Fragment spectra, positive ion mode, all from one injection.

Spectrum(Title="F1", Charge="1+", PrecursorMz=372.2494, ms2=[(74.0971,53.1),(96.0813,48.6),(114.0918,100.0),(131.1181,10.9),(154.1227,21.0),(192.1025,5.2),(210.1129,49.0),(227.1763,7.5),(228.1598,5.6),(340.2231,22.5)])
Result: Ion formula probably C18H34N3O5+. Estimated probability 0.79. RT = 205 s.
Assigned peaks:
- 74.0971 C4H12N+
- 96.0813 C6H10N+
- 114.0918 C6H12NO+
- 131.1181 C6H15N2O+
- 154.1227 C9H16NO+
- 192.1025 C11H14NO2+
- 210.1129 C11H16NO3+
- 227.1763 C12H23N2O2+
- 228.1598 C12H22NO3+
- 340.2231 C17H30N3O4+ (loss of CH4O)

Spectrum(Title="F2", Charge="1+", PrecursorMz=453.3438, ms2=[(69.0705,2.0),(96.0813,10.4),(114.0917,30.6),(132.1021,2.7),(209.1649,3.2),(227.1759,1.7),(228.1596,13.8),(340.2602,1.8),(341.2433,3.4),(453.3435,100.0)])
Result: Likely O=C1CCCCCNC(=O)CCCCCNC(=O)CCCCCNC(=O)CCCCCN1 (C24H44N4O4, [M+H]+). Class: Lactams. Estimated probability 0.74. RT = 210 s.
Possible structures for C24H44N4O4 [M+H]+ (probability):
- O=C1CCCCCNC(=O)CCCCCNC(=O)CCCCCNC(=O)CCCCCN1: 74%
- none of these: 26%
Assigned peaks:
- 69.0705 C5H9+
- 96.0813 C6H10N+
- 114.0917 C6H12NO+
- 132.1021 C6H14NO2+
- 209.1649 C12H21N2O+
- 227.1759 C12H23N2O2+
- 228.1596 C12H22NO3+
- 340.2602 C18H34N3O3+
- 453.3435 C24H45N4O4+ (precursor)

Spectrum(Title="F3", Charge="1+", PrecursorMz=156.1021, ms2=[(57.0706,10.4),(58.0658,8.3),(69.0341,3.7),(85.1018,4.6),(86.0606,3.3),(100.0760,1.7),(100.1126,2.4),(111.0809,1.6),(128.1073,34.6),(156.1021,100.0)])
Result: Ion C8H14NO2+, likely [M+H]+ of C8H13NO2; structure open. Estimated probability 0.88. RT = 212 s.
Possible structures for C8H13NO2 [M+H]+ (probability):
- 3,3,4,4-tetramethylpyrrolidine-2,5-dione, CC1(C)C(=O)NC(=O)C1(C)C: 12%
- 3-methyl-4-propan-2-ylpyrrolidine-2,5-dione, CC(C)C1C(=O)NC(=O)C1C: 3%
- none of these: 85%
Assigned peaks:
- 57.0706 C4H9+ (loss of C4H5NO2)
- 58.0658 C3H8N+ (loss of C5H6O2)
- 69.0341 C4H5O+ (loss of C4H9NO)
- 85.1018 C6H13+ (loss of C2HNO2)
- 86.0606 C4H8NO+ (loss of C4H6O)
- 100.0760 C5H10NO+ (loss of C3H4O)
- 100.1126 C6H14N+ (loss of C2O2)
- 111.0809 C7H11O+ (loss of CH3NO)
- 128.1073 C7H14NO+ (loss of CO)
- 156.1021 C8H14NO2+ (precursor)

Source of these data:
Source given for the study: environmental samples
Acquired on: Q Exactive HF
Preparation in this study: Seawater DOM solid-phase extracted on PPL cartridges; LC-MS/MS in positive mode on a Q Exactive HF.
Run details: setting: incubation experiment E2; extract: PPL solid-phase extraction; material: seawater dissolved organic matter; method: LC-MS/MS positive mode, Q Exactive HF
Project: LC-MS/MS based non-targeted metabolomics from PPL solid-phase-extracted DOM from EXPORTS
Keywords: DOM, LC-MS/MS
MassIVE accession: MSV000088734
